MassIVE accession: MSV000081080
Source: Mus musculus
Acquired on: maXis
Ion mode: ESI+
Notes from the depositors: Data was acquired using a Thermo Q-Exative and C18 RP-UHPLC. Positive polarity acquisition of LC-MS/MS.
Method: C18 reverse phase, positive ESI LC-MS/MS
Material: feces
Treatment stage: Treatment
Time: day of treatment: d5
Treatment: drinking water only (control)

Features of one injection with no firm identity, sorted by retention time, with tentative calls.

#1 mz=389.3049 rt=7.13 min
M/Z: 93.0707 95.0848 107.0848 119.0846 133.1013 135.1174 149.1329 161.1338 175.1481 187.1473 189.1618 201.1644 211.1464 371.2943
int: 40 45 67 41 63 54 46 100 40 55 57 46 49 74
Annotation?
The ion is C25H41O3+. Class: Steroids and steroid derivatives. This scan alone may not settle the call.
Annotated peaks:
m/z 93.0707 C7H9+
m/z 95.0848 C7H11+
m/z 107.0848 C8H11+
m/z 119.0846 C9H11+
m/z 133.1013 C10H13+
m/z 135.1174 C10H15+
m/z 149.1329 C11H17+
m/z 161.1338 C12H17+
m/z 175.1481 C13H19+
m/z 187.1473 C14H19+
m/z 189.1618 C14H21+
m/z 201.1644 C15H21+
m/z 211.1464 C16H19+
m/z 371.2943 C25H39O2+ loss of H2O

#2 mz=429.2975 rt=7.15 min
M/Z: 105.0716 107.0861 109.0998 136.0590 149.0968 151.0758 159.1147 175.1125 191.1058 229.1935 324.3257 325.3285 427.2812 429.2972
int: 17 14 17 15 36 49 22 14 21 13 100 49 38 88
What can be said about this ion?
Small ions: 107.0861 C8H11+. No confident formula. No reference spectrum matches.

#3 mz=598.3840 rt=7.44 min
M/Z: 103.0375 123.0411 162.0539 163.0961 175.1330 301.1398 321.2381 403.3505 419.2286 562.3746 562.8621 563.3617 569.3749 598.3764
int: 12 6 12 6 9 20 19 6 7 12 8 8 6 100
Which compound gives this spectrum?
Small ions: 103.0375 C4H7O3+. No confident formula. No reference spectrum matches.

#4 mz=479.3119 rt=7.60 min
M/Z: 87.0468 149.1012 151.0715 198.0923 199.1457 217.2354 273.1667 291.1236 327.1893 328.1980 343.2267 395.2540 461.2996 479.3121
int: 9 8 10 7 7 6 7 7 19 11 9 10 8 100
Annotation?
Tentative composition C29H44NaO4+. This scan alone may not settle the call.

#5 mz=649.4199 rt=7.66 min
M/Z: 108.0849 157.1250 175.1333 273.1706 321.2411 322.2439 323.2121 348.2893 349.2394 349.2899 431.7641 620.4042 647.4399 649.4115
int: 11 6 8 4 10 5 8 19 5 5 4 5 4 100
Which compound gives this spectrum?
No confident formula. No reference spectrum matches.

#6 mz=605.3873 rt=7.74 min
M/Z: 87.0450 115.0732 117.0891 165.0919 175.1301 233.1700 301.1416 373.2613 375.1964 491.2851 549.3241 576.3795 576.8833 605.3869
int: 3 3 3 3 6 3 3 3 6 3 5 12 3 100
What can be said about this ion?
Neutral losses: C4H8 to 549.3241. Small ions: 87.0450 C4H7O2+. No confident formula. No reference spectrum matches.

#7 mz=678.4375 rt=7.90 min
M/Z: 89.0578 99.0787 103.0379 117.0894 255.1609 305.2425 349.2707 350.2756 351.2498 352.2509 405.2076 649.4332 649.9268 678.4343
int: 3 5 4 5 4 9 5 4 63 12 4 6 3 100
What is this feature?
Small ions: 103.0379 C4H7O3+, 89.0578 C4H9O2+. No confident formula. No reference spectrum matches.

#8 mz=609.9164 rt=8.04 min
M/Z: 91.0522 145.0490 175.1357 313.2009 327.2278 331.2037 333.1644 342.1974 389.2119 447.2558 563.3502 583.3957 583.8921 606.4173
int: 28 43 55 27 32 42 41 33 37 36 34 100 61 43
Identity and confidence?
No confident formula. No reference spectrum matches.
